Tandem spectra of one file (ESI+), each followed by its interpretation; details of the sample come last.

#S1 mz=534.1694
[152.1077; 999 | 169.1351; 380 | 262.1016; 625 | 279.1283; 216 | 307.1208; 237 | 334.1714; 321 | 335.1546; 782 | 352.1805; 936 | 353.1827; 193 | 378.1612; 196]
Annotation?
No formula scored well. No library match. It comes off at 242 s.

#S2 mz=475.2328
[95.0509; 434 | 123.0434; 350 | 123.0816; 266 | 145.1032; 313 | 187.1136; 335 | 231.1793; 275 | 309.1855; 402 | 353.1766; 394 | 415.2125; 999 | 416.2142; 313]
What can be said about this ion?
Mass differences fit C2H4O2 to 415.2125. Small ions: 145.1032 C11H13+, 95.0509 C6H7O+. Candidate ion formulas, none certain: C24H36NaO8+ (90% of fragment height). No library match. It comes off at 318 s.

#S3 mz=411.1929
[137.1010; 89 | 193.0844; 91 "C6H13N2O5+" | 209.0811; 142 | 223.0958; 168 | 228.1039; 85 "C14H14NO2+" | 242.1212; 86 "C15H16NO2+" | 286.1085; 97 "C16H16NO4+" | 287.1165; 999 "C16H17NO4+•" | 288.1237; 345 "C16H18NO4+" | 411.1931; 193 "precursor"]
Best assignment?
Tentative composition C23H27N2O5+. It comes off at 241 s.

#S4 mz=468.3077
[110.0724; 284 "C5H8N3+" | 123.0420; 50 | 156.0777; 352 "C6H10N3O2+" | 180.1030; 62 "C10H14NO2+" | 209.0791; 61 | 345.1464; 264 | 346.1492; 43 | 422.3043; 344 "C23H40N3O4+" | 423.3049; 97 | 468.3067; 999 "precursor"]
Which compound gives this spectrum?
Ion C24H42N3O6+, likely [M+H]+ of C24H41N3O6; structure open. It comes off at 276 s.

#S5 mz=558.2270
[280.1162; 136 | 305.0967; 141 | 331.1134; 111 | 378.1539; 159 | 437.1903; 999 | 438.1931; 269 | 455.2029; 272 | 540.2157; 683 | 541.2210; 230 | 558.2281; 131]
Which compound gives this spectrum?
Candidate ion formulas, none certain: C31H32N3O7+ (90% of fragment height). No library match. It comes off at 221 s.

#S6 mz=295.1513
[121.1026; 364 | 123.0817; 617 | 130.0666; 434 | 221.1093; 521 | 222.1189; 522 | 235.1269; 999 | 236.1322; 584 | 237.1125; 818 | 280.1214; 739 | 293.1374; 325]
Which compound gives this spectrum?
Small ions: 121.1026 C9H13+. No formula scored well. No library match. It comes off at 332 s.

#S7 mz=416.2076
[121.0669; 63 "C8H9O+" | 124.0403; 163 "C6H6NO2+" | 137.0616; 28 | 138.0565; 33 "C7H8NO2+" | 142.0502; 114 "C6H8NO3+" | 213.1297; 35 "C15H17O+" | 223.1118; 33 | 237.1289; 50 "C17H17O+" | 374.1985; 28 "C21H28NO5+" | 416.2078; 999 "precursor"]
Annotation?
Ion C23H30NO6+, likely [M+H]+ of C23H29NO6; structure open. It comes off at 217 s.
Chance of each structure for C23H29NO6 [M+H]+: CC1=NC2(C(=O)CO)C(CC3C4CC(O)C5=CC(=O)C=CC5(C)C4C(O)CC32C)O1, p=45%; CC1=NC2(C(=O)CO)C(CC3C4C(O)CC5=CC(=O)C=CC5(C)C4C(O)CC32C)O1 (in silico), p=3%; not listed, p=52%

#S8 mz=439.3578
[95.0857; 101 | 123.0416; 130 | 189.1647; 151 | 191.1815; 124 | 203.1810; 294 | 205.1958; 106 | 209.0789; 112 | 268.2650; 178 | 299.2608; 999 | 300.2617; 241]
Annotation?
The ion is C30H47O2+. Much of the strong signal is not assigned to this ion. It comes off at 396 s.

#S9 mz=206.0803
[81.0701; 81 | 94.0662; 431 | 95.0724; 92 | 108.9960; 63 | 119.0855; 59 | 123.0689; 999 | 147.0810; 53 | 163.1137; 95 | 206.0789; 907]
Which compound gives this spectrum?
Candidate ion formulas, none certain: C9H11F3NO+ (74% of fragment height); C11H12NO3+ (74% of fragment height). If right, neutral C9H10F3NO, [M+H]+. Under C9H11F3NO+: main product ions: 119.0855 C9H11+, 81.0701 C6H9+. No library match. It comes off at 183 s.

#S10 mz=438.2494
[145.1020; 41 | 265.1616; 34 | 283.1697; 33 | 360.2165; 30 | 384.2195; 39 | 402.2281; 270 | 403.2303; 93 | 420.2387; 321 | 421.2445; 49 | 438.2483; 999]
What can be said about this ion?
Mass differences fit 2 H2O to 402.2281, 3 H2O to 384.2195. Small ions: 145.1020 C11H13+. Candidate ion formulas, none certain: C21H37NNaO7+ (79% of fragment height). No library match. It comes off at 203 s.

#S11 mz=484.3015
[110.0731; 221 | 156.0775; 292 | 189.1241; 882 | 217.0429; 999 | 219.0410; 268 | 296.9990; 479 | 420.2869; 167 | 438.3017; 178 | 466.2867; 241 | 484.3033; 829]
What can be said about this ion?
Mass differences fit CH2O2 + H2O to 420.2869. Small ions: 156.0775 C6H10N3O2+. No formula scored well. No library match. It comes off at 260 s.

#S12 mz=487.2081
[123.0415; 154 | 123.0811; 266 | 137.0592; 179 | 209.0802; 157 | 250.1056; 558 "C17H13FN+" | 310.1245; 954 | 311.1221; 198 | 352.1725; 999 | 353.1768; 277 | 378.1520; 492]
Identity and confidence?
Tentative composition C29H28FN2O4+. A better scan would help confirm this. It comes off at 354 s.
Chance of each structure for C29H27FN2O4 [M+H]+: CC(C)c1c(C(=O)Nc2ccc(O)cc2)c(-c2ccccc2)c(-c2ccc(F)cc2)n1CCC(=O)O (in silico), p=14%; not listed, p=86%

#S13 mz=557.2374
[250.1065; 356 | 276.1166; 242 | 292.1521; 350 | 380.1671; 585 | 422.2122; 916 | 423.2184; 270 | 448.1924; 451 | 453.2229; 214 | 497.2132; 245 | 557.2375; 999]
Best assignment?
Candidate ion formulas, none certain: C29H32F3N4O4+ (96% of fragment height). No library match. It comes off at 348 s.

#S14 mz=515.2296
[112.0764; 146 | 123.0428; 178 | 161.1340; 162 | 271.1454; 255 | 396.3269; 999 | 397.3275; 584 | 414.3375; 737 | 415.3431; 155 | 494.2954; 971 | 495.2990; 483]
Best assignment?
The ion is C28H35O9+. Another ion of the same compound would help confirm this. Much of the strong signal is not assigned to this ion. It comes off at 276 s.

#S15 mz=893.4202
[179.0865; 48 "C14H11+" | 195.1140; 89 "C10H15N2O2+" | 207.0928; 786 "C14H11N2+" | 208.0964; 122 | 235.0992; 167 | 429.2044; 999 | 430.2073; 289 | 431.2110; 45 | 447.2146; 409 | 448.2177; 115]
Identity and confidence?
Tentative composition C48H53N12O6+. Another ion of the same compound would help confirm this. It comes off at 257 s.

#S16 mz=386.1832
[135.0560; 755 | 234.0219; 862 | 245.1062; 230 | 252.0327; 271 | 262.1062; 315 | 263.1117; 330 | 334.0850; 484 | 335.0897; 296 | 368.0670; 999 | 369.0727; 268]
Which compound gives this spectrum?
No formula scored well. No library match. It comes off at 226 s.

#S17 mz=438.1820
[152.1077; 999 "C9H14NO+" | 153.0488; 323 "C7H9N2S+" | 153.1112; 166 | 155.0640; 144 "C7H11N2S+" | 276.1167; 454 | 331.1230; 162 | 333.1375; 447 "C19H17N4O2+" | 348.1856; 258 | 349.1739; 176 "C17H25N4O2S+" | 376.1822; 949 "C18H26N5O2S+"]
What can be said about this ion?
[M+H]+ of C19H27N5O5S; best candidate, uncertain: CN1CCc2nc(C(=O)NC3CC(C(=O)N(C)C)CCC3NC(=O)C(=O)O)sc2C1. It comes off at 34 s.
Chance of each structure for C19H27N5O5S [M+H]+: CN1CCc2nc(C(=O)NC3CC(C(=O)N(C)C)CCC3NC(=O)C(=O)O)sc2C1, p=55%; CN1CCc2nc(C(=O)NC3CCC(C(=O)N(C)C)CC3NC(=O)C(=O)O)sc2C1 (in silico), p=4%; not listed, p=41%

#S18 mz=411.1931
[123.0449; 363 | 123.0807; 146 | 152.0742; 91 | 181.0850; 86 | 209.0787; 101 | 223.0945; 168 | 229.1337; 337 "C14H17N2O+" | 289.1557; 999 "C16H21N2O3+" | 290.1603; 150 | 411.1974; 88 "precursor"]
What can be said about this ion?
Tentative composition C23H27N2O5+. A better scan would help confirm this. It comes off at 315 s.

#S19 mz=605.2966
[148.0763; 279 "C9H10NO+" | 166.0879; 975 "C9H12NO2+" | 180.1028; 339 "C10H14NO2+" | 291.1699; 251 "C11H23N4O5+" | 299.1419; 570 "C17H19N2O3+" | 452.2183; 539 | 462.2065; 358 "C26H28N3O5+" | 480.2130; 999 | 481.2181; 383 | 587.2853; 534]
Identity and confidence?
Ion C33H41N4O7+, likely [M+H]+ of C33H40N4O7; structure open. Class: Tetrapyrroles and derivatives. It comes off at 313 s.

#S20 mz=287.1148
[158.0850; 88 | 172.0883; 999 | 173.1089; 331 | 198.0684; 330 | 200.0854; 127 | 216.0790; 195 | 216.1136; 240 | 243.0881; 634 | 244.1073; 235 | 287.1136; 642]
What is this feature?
Candidate ion formulas, none certain: C14H15N4O3+ (81% of fragment height). If right, neutral C14H14N4O3, [M+H]+. Under C14H15N4O3+: fragments: 243.0881 C12H11N4O2+, 216.1136 C12H14N3O+, 216.0790 C11H10N3O2+, 198.0684 C11H8N3O+, 173.1089 C11H13N2+, 172.0883 C10H10N3+. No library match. It comes off at 209 s.

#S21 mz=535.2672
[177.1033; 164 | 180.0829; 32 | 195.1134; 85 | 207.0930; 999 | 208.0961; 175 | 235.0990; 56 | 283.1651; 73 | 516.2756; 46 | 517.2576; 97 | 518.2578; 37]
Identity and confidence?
Candidate ion formulas, none certain: C27H39N2O9+ (89% of fragment height). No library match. It comes off at 267 s.

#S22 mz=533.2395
[123.0424; 292 | 133.0661; 213 "C9H9O+" | 161.0613; 999 "C10H9O2+" | 183.1154; 199 | 187.0769; 259 "C12H11O2+" | 215.1069; 327 "C14H15O2+" | 227.1088; 234 "C15H15O2+" | 243.1037; 274 "C15H15O3+" | 349.1819; 199 "C23H25O3+" | 369.2050; 359]
Which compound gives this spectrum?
Ion C28H37O10+, likely [M+H]+ of C28H36O10; structure open. A better scan would help confirm this. It comes off at 335 s.
Chance of each structure for C28H36O10 [M+H]+: Nomilinic acid, CC(=O)OC(CC(=O)O)C1(C)C(C(C)(C)O)CC(=O)C2(C)C1CCC1(C)C(c3ccoc3)OC(=O)C3OC312, p=44%; CC(=O)OC(C)(C)C1C(=O)CC2(C)C(CCC3(C)C(c4ccoc4)OC(=O)C4OC432)C1(C)C(O)CC(=O)O, p=5%; CC(=O)OC1CC2C(C)(C)OC(=O)CC(O)C2(C)C2C(O)CC3(C)C(c4ccoc4)OC(=O)C4OC43C12C, p=4%; not listed, p=47%

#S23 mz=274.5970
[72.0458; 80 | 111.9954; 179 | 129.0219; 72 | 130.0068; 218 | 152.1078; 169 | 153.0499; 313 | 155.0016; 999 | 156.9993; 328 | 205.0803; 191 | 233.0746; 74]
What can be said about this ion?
Small ions: 72.0458 C3H6NO+. No formula scored well. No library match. It comes off at 245 s.

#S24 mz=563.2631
[123.0425; 325 | 207.0937; 999 "C14H11N2+" | 225.1029; 693 | 235.0984; 809 | 236.1012; 243 | 237.1150; 474 | 315.1720; 279 "C18H23N2O3+" | 323.1396; 503 | 429.2026; 246 "C23H29N2O6+" | 563.2677; 272 "precursor"]
What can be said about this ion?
Ion C29H35N6O6+, likely [M+H]+ of C29H34N6O6; structure open. It comes off at 278 s.
Chance of each structure for C29H34N6O6 [M+H]+: CCCc1nc(C(C)(C)O)c(C(=O)OC(C)OC(=O)OCC)n1Cc1ccc(-c2ccccc2-c2nn[nH]n2)cc1, p=8%; CCCc1nc(C(C)(C)O)c(C(=O)OCOC(=O)OC(C)C)n1Cc1ccc(-c2ccccc2-c2nn[nH]n2)cc1, p=4%; not listed, p=88%

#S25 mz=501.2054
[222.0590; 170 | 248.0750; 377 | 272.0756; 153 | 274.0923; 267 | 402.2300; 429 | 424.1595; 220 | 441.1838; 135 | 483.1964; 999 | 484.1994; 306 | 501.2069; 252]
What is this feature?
Mass differences fit H2O to 483.1964. No formula scored well. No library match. It comes off at 219 s.

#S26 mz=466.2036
[123.0798; 103 | 157.0179; 98 | 276.0837; 189 "C18H11FNO+" | 306.1322; 264 "C20H17FNO+" | 307.1345; 117 | 318.1293; 189 | 320.1469; 107 "C21H19FNO+" | 362.1565; 267 | 406.1850; 225 "C25H25FNO3+" | 466.2029; 999 "precursor"]
Annotation?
Ion C27H29FNO5+, likely [M+H]+ of C27H28FNO5; structure open. A better scan would help confirm this. It comes off at 372 s.
Chance of each structure: CC(C)c1c(C(=O)O)c(-c2ccccc2)c(-c2ccc(F)cc2)n1CCC1CC(O)CC(=O)O1 as [M+H]+, p=7%; CC(C)n1c(CCC2CC(O)CC(=O)O2)c(-c2ccc(F)cc2)c(-c2ccccc2)c1C(=O)O as [M+H]+, p=6%; CC(C)c1c2c(c(-c3ccc(F)cc3)n1CCC(O)CC(O)CC(=O)O)-c1ccccc1C2=O as [M+H]+ (in silico), p=6%; CC(C)c1c(C(=O)O)c(-c2ccccc2)c(-c2ccc(F)cc2)n1CCC(O)CC(O)CC(=O)O as [M+H-H2O]+, p=3%; not listed, p=78%

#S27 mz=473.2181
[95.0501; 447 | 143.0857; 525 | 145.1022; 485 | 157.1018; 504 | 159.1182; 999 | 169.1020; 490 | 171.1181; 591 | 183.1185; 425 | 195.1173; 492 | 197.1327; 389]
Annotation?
Small ions: 171.1181 C13H15+, 159.1182 C12H15+, 145.1022 C11H13+. No formula scored well. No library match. It comes off at 323 s.

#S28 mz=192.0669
[77.0405; 54 | 81.0720; 65 | 105.0719; 90 "C8H9+" | 107.0501; 305 "C7H7O+" | 128.0510; 999 "C9H6N+" | 129.0525; 131 | 132.0453; 325 "C8H6NO+ (piece *C1C(O)=Nc2ccccc21)" | 133.0672; 59 | 135.0466; 441 | 146.0609; 669 "C9H8NO+"]
Best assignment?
[M+H]+ of C10H9NO3, probably (2-oxo-2,3-dihydro-1H-indol-3-yl)acetic acid, O=C(O)CC1C(O)=Nc2ccccc21. Class: Indoles and derivatives. It comes off at 176 s.
Chance of each structure for C10H9NO3 [M+H]+: (2-oxo-2,3-dihydro-1H-indol-3-yl)acetic acid, O=C(O)CC1C(O)=Nc2ccccc21, p=84%; not listed, p=16%

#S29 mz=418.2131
[123.0443; 50 | 130.0660; 999 "C9H8N+" | 131.0701; 101 | 152.0712; 76 "C8H10NO2+" | 159.1182; 53 "C12H15+" | 229.1339; 338 "C14H17N2O+" | 289.1568; 774 "C16H21N2O3+" | 290.1591; 151 | 301.1553; 307 "C17H21N2O3+" | 302.1581; 60]
Which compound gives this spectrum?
Ion C25H28N3O3+, likely [M+H]+ of C25H27N3O3; structure open. It comes off at 356 s.

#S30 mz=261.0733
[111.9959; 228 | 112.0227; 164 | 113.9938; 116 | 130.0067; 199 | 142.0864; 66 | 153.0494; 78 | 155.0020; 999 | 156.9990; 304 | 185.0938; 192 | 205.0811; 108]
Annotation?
No formula scored well. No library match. It comes off at 247 s.

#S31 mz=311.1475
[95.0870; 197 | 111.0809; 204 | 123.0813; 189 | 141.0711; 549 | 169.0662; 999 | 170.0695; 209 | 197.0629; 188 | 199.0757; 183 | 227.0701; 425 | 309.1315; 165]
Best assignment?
Small ions: 141.0711 C11H9+, 95.0870 C7H11+. No formula scored well. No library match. It comes off at 394 s.

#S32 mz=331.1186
[123.0455; 456 | 123.0817; 104 | 124.0769; 94 | 137.0591; 97 | 137.0971; 145 "C9H13O+" | 149.0612; 999 "C9H9O2+" | 150.0639; 124 | 161.0602; 232 "C10H9O2+" | 165.0569; 97 "C9H9O3+" | 183.0602; 109]
What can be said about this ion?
Ion C18H19O6+, likely [M+H]+ of C18H18O6; structure open. It comes off at 224 s.

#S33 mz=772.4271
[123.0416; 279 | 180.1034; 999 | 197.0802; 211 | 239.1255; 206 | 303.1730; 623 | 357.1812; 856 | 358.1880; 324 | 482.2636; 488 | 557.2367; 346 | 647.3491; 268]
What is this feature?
No formula scored well. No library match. It comes off at 347 s.

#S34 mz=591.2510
[123.0434; 216 | 180.1028; 455 "C10H14NO2+" | 250.1046; 299 "C17H13FN+" | 292.1507; 241 "C20H19FN+" | 303.1700; 444 | 343.1685; 398 | 440.2225; 999 | 441.2253; 295 | 456.2189; 411 | 466.2029; 339]
What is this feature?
Tentatively CC(C)c1c(C(=O)Nc2ccc(O)cc2O)c(-c2ccccc2)c(-c2ccc(F)cc2)n1CCC(O)CC(O)CC(=O)O or a related isomer (C33H35FN2O7, [M+H]+). Class: Pyrroles. It comes off at 330 s.
Chance of each structure for C33H35FN2O7 [M+H]+: CC(C)c1c(C(=O)Nc2ccc(O)cc2O)c(-c2ccccc2)c(-c2ccc(F)cc2)n1CCC(O)CC(O)CC(=O)O, p=16%; CC(C)c1c(C(=O)Nc2ccc(O)cc2)c(-c2ccccc2)c(-c2ccc(F)cc2)n1CCC(O)CC(O)C(O)C(=O)O (in silico), p=3%; CC(CO)c1c(C(=O)Nc2ccc(O)cc2)c(-c2ccccc2)c(-c2ccc(F)cc2)n1CCC(O)CC(O)CC(=O)O (in silico), p=3%; not listed, p=78%

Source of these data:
Source given for the study: Homo sapiens
Acquired on: maXis
Preparation in this study: Ethanol extraction of food, fecal and plasma samples; C18 reversed-phase UHPLC, positive polarity, Bruker maXis Impact qTOF LC-MS/MS.
Study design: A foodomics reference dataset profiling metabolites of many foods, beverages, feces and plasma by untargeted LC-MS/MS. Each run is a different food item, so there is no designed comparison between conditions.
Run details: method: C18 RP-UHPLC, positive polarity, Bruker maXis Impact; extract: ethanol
Project: CIAO C18-LC-MS/MS Positive Polarity
MassIVE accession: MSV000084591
